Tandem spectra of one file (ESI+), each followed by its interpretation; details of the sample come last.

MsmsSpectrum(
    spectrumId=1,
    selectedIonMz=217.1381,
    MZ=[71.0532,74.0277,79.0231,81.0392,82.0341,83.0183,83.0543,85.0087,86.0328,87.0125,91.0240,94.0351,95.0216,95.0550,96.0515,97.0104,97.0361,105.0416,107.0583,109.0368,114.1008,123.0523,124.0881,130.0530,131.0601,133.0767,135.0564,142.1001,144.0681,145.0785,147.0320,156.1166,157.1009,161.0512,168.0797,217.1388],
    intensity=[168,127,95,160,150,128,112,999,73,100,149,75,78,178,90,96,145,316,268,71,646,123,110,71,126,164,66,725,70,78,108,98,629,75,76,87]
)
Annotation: No confident match or formula. It comes off at 180 s.

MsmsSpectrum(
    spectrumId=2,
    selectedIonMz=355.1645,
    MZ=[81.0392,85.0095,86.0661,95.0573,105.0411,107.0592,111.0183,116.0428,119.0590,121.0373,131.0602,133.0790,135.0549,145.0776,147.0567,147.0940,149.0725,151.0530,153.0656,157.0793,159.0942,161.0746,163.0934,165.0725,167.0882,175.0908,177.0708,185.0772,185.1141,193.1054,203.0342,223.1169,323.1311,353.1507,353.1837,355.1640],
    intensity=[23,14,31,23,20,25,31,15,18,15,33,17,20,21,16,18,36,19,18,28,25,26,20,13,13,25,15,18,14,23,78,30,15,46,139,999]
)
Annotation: Fragments with one fitting formula: 153.0656 C7H9N2O2+, 135.0549 C7H7N2O+, 131.0602 C8H7N2+. It comes off at 185 s.

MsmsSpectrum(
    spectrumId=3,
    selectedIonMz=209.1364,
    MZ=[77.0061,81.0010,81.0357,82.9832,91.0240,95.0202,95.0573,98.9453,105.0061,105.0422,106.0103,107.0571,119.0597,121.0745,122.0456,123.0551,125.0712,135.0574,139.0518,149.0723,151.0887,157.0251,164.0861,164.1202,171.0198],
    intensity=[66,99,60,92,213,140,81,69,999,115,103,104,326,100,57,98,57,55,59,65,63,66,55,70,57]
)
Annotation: No annotation. It comes off at 185 s.

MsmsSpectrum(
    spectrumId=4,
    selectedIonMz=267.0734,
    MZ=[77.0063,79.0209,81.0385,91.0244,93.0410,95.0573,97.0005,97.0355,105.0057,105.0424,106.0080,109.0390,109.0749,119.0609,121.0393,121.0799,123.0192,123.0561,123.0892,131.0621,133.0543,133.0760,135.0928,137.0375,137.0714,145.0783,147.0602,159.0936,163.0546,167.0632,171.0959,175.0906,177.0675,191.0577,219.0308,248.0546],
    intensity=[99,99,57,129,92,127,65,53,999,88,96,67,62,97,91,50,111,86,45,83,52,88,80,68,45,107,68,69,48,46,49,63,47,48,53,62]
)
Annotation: Fragments with one fitting formula: 123.0192 C5H3N2O2+, 121.0393 C6H5N2O+. It comes off at 206 s.

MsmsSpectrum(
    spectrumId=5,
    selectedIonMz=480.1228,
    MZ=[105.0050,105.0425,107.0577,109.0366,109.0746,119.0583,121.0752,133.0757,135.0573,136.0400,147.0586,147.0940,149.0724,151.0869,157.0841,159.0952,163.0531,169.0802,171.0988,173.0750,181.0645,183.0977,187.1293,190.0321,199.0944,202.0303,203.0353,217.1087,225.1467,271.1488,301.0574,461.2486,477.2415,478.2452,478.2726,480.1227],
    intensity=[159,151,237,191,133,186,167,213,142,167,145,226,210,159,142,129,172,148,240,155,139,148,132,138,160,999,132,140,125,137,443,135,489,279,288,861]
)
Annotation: Fragments with one fitting formula: 151.0869 C8H11N2O+. It comes off at 210 s.

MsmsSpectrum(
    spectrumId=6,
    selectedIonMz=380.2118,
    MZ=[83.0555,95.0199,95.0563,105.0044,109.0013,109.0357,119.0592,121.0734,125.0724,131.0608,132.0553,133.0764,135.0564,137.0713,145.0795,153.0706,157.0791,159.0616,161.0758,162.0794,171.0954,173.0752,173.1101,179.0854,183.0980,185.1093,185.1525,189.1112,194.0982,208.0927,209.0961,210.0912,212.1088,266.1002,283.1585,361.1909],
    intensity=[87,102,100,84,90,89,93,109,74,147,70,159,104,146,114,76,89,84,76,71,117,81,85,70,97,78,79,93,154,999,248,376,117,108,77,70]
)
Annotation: Fragments with one fitting formula: 137.0713 C7H9N2O+, 132.0553 C7H6N3+, 131.0608 C8H7N2+. It comes off at 218 s.

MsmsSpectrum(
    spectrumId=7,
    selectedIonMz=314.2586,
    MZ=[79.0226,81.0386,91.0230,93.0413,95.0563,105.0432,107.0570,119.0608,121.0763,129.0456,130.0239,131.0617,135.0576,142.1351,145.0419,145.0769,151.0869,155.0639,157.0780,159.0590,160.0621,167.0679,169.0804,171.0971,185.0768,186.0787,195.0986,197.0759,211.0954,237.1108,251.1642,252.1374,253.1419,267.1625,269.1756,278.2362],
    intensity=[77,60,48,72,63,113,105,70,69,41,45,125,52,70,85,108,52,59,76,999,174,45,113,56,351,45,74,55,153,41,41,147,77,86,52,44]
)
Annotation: Fragments with one fitting formula: 121.0763 C7H9N2+, 119.0608 C7H7N2+. It comes off at 239 s.

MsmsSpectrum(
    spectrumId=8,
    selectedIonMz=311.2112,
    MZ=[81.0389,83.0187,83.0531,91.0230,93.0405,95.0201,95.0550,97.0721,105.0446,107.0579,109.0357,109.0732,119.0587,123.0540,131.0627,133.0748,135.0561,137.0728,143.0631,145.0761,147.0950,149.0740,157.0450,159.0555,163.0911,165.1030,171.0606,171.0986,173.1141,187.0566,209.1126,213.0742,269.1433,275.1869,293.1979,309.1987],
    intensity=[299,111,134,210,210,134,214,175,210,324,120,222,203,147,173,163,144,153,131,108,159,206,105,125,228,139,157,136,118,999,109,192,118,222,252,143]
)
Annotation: Fragments with one fitting formula: 105.0446 C6H5N2+. It comes off at 242 s.

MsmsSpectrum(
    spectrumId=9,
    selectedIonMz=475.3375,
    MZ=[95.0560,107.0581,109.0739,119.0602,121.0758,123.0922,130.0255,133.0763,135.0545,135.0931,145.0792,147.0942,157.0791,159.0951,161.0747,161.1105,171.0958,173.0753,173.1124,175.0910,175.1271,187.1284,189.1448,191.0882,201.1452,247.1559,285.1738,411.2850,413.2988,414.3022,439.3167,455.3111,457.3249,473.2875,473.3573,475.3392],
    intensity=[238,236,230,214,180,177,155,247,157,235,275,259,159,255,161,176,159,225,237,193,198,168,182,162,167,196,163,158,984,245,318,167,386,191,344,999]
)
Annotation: Precursor loses H2O to 457.3249. Fragments with one fitting formula: 121.0758 C7H9N2+, 119.0602 C7H7N2+. It comes off at 246 s.

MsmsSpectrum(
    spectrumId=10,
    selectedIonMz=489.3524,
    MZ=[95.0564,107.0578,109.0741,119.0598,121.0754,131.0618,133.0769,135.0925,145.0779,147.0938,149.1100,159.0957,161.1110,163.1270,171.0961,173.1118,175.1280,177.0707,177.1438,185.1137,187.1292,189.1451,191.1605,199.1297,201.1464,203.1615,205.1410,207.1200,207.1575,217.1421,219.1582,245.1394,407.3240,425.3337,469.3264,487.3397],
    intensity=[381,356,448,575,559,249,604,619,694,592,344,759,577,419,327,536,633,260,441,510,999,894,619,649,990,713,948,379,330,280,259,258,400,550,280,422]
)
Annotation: No confident match or formula. It comes off at 249 s.

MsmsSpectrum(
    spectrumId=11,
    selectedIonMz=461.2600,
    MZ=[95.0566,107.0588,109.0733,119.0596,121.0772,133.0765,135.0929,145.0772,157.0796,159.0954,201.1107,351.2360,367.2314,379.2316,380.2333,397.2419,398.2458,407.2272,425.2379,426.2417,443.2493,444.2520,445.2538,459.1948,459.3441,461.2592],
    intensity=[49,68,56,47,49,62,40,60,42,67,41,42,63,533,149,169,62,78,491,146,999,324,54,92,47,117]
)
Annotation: Precursor loses H2O to 443.2493, 2 H2O to 425.2379, CH2O2 + H2O to 397.2419. It comes off at 249 s.

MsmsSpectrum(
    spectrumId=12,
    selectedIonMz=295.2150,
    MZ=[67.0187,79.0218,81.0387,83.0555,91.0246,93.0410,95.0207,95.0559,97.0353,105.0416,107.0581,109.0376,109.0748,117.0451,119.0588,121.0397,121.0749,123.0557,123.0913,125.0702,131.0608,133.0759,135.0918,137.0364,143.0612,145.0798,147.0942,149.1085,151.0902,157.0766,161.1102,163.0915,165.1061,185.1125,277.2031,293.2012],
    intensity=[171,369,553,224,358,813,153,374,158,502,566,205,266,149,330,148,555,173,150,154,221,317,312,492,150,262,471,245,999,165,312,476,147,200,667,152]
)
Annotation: Precursor loses H2O to 277.2031. Fragments with one fitting formula: 135.0918 C8H11N2+, 131.0608 C8H7N2+, 123.0913 C7H11N2+, 123.0557 C6H7N2O+, 117.0451 C7H5N2+. It comes off at 252 s.

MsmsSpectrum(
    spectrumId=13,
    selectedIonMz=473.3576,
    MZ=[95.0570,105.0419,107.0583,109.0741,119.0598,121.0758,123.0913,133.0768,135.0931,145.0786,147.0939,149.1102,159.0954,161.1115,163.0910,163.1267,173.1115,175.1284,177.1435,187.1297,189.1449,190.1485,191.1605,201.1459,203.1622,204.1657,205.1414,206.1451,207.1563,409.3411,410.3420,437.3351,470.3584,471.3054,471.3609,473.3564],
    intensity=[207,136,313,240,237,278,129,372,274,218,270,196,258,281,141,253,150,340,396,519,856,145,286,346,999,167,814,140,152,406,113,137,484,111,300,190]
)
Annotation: Precursor loses 2 H2O to 437.3351, CH2O2 + H2O to 409.3411. Fragments with one fitting formula: 123.0913 C7H11N2+, 121.0758 C7H9N2+. It comes off at 255 s.

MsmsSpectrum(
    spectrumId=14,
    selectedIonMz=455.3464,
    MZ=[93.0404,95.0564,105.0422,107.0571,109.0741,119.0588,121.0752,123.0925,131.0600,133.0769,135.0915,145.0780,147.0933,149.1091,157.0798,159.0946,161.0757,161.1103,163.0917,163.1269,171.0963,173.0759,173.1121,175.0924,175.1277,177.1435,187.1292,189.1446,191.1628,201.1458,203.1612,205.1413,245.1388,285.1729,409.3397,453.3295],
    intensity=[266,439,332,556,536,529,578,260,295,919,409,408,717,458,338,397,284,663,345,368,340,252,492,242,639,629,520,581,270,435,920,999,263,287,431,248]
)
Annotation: Precursor loses CH2O2 to 409.3397. Fragments with one fitting formula: 135.0915 C8H11N2+, 131.0600 C8H7N2+. It comes off at 257 s.

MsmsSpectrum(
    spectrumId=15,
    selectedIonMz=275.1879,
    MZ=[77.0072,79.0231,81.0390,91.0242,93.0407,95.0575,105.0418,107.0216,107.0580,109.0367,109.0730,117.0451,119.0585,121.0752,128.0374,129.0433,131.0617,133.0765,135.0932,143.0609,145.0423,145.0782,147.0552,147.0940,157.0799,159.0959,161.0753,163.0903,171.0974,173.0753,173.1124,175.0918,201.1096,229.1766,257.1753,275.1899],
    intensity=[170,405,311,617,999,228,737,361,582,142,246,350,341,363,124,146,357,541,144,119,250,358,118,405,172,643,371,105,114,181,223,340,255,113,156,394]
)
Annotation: Fragments with one fitting formula: 143.0609 C9H7N2+, 117.0451 C7H5N2+. It comes off at 264 s.

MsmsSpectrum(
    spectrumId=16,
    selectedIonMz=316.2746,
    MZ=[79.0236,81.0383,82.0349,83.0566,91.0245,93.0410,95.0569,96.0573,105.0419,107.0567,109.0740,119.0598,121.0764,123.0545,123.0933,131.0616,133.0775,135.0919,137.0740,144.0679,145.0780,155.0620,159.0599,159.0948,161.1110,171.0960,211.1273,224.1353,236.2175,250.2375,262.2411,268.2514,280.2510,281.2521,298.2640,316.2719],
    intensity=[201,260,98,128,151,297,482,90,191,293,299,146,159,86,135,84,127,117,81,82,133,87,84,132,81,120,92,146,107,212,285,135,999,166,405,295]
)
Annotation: Precursor loses H2O to 298.2640, 3 H2O to 262.2411. Fragments with one fitting formula: 135.0919 C8H11N2+, 121.0764 C7H9N2+. It comes off at 271 s.

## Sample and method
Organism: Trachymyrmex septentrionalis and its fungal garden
Instrument: impact HD
Chamber: bottom
Latitude and longitude as deposited: 34.92 N, 79.35 W
Material: fungus garden
Extract: dichloromethane:methanol 2:1
Project: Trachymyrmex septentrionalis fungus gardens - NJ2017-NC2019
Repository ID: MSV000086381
